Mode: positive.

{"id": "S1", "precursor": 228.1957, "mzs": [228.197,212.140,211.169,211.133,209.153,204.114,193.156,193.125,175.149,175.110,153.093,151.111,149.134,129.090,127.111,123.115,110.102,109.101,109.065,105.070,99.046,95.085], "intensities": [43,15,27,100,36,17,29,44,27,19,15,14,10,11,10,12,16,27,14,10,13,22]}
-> Neutral losses: NH3 to 211.169. Tentative composition C13H26NO2+. Some main peaks are unassigned, so the spectrum may be mixed. Observed at 286 s.

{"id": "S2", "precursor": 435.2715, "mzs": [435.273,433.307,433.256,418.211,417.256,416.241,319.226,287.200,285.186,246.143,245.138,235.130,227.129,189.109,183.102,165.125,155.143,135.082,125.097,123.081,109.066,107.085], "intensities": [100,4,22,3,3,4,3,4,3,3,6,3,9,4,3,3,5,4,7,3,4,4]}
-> Fragments with one fitting formula: 123.081 C8H11O+, 107.085 C8H11+. Observed at 291 s.

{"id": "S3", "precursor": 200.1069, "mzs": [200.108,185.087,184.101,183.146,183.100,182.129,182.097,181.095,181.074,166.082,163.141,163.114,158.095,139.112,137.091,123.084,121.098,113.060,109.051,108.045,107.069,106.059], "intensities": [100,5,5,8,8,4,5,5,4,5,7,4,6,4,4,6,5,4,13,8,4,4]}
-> Neutral losses: H2O to 182.097, C2H2O to 158.095. C13H14NO+; most likely C13H13NO as [M+H]+. No structure assigned. Observed at 294 s.

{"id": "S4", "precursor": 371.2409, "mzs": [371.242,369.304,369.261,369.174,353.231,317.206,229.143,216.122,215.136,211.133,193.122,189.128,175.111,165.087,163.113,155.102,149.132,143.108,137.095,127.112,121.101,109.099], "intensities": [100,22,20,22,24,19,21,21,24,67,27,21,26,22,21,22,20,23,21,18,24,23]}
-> Neutral losses: H2O to 353.231. Tentative composition C20H35O6+. This scan alone may not settle the call. Observed at 284 s.

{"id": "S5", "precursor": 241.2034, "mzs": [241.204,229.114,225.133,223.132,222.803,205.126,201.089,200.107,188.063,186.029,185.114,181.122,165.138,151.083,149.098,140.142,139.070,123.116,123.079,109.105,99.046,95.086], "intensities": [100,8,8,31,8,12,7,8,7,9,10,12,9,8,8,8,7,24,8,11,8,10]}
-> Fragments with one fitting formula: 165.138 C10H17N2+. Observed at 277 s.

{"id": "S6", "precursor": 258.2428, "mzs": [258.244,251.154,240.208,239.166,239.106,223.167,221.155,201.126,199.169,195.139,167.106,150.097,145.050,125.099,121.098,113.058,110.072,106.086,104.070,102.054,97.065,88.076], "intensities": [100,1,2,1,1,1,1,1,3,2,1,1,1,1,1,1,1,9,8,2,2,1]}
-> Neutral losses: C3H9N to 199.169. C15H32NO2+; most likely C15H31NO2 as [M+H]+. No structure assigned. Observed at 290 s.

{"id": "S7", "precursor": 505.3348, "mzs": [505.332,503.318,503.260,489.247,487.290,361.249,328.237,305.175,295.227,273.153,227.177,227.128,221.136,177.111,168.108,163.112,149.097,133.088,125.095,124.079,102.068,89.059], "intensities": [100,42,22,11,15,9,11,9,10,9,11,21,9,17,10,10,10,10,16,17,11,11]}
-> Tentative composition C24H50NaO9+. Another ion of the same compound would help confirm this. Observed at 287 s.

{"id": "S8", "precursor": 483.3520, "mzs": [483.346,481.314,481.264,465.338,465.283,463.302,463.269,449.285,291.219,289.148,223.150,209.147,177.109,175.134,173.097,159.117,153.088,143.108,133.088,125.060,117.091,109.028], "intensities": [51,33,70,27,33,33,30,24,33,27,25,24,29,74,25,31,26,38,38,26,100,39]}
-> Fragments with one fitting formula: 159.117 C12H15+, 143.108 C8H15O2+, 117.091 C6H13O2+. Observed at 284 s.

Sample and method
Listed for the study as a whole: Homo sapiens, environmental samples
Instrument: maXis
Study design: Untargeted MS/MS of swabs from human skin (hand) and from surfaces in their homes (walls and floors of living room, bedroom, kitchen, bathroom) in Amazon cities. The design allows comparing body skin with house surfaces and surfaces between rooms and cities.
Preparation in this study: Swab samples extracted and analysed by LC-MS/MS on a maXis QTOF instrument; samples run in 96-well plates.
Material: house floor surface
Dataset: Amazon skin and environmental samples
Keywords: Amazon, skin, environment
Repository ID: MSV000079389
